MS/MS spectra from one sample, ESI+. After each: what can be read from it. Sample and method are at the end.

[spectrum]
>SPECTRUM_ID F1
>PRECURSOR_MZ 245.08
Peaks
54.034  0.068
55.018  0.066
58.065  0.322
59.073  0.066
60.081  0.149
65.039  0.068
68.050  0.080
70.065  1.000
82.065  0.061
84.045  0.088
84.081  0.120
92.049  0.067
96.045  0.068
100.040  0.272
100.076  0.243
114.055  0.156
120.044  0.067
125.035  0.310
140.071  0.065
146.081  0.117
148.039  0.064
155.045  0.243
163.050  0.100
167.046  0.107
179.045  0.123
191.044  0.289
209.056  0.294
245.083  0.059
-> Small ions: 125.035 C5H5N2O2+, 70.065 C4H8N+, 58.065 C3H8N+. Often a marker: 70.065 (proline immonium); isomers are possible. RT = 641 s

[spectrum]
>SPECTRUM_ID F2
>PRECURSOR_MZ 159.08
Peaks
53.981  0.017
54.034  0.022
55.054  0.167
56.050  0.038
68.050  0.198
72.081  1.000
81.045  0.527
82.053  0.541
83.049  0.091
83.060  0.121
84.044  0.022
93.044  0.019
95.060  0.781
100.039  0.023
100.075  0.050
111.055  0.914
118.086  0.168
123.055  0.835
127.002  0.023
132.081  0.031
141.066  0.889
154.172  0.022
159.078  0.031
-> Small ions: 83.049 C5H7O+, 55.054 C4H7+. RT = 641 s

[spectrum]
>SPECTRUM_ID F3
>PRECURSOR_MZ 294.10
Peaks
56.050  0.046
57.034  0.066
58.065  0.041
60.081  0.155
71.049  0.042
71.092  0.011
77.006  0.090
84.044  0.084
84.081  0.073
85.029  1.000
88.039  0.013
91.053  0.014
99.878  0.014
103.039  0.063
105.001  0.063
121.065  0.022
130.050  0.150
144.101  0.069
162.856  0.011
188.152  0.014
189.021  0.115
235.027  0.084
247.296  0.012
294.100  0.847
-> Small ions: 130.050 C5H8NO3+, 85.029 C4H5O2+, 60.081 C3H10N+. Often a marker: 85.029 (the acylcarnitine marker); isomers are possible. RT = 642 s

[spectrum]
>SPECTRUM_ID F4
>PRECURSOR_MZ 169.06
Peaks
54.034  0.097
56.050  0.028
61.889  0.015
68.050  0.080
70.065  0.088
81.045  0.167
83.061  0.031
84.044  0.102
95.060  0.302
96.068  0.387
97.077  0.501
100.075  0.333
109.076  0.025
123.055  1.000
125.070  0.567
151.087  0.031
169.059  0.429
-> Small ions: 100.075 C5H10NO+, 97.077 C5H9N2+, 95.060 C5H7N2+. RT = 643 s

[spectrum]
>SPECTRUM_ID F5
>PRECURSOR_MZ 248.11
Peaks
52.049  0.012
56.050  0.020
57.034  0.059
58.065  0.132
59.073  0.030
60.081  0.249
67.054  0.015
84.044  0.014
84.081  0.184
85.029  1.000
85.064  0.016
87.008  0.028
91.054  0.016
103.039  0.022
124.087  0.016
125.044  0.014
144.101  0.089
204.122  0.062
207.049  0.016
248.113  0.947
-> Small ions: 84.081 C5H10N+, 60.081 C3H10N+, 58.065 C3H8N+. Often a marker: 84.081 (lysine or pipecolate immonium); isomers are possible. RT = 644 s

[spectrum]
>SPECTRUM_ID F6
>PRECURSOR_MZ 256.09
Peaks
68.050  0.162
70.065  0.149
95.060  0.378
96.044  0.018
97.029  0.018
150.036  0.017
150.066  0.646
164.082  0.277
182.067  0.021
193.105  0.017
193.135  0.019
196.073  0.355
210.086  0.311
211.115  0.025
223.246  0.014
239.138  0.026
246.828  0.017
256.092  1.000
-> Small ions: 95.060 C5H7N2+, 70.065 C4H8N+, 68.050 C4H6N+. Often a marker: 70.065 (proline immonium); isomers are possible. RT = 644 s

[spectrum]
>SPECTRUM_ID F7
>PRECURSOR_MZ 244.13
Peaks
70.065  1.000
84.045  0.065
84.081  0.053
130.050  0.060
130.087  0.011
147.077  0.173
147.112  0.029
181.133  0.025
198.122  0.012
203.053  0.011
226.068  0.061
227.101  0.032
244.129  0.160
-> Small ions: 147.077 C5H11N2O3+, 84.045 C4H6NO+, 70.065 C4H8N+. Often a marker: 70.065 (proline immonium); isomers are possible. RT = 645 s

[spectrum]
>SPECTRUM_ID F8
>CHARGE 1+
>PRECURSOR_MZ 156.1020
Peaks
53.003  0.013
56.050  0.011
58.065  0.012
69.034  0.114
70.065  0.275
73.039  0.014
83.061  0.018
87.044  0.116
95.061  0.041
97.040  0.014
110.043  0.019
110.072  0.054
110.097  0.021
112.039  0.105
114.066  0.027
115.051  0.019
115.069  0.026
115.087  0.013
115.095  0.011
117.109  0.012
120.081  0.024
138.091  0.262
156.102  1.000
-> Small ions: 138.091 C8H12NO+, 87.044 C4H7O2+, 70.065 C4H8N+. Often a marker: 70.065 (proline immonium); isomers are possible. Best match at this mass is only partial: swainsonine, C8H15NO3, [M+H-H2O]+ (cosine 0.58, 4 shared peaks). RT = 646 s

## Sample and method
Sample origin: Homo sapiens
MS platform: Q Exactive
Preparation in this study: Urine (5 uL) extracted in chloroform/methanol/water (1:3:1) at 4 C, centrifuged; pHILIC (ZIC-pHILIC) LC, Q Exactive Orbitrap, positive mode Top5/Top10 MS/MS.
This injection: material: urine; extract: chloroform/methanol/water (1:3:1); smoking: Smoker; method: pHILIC, Q Exactive, positive mode MS/MS; clinical group: resistant hypertension patients
Dataset: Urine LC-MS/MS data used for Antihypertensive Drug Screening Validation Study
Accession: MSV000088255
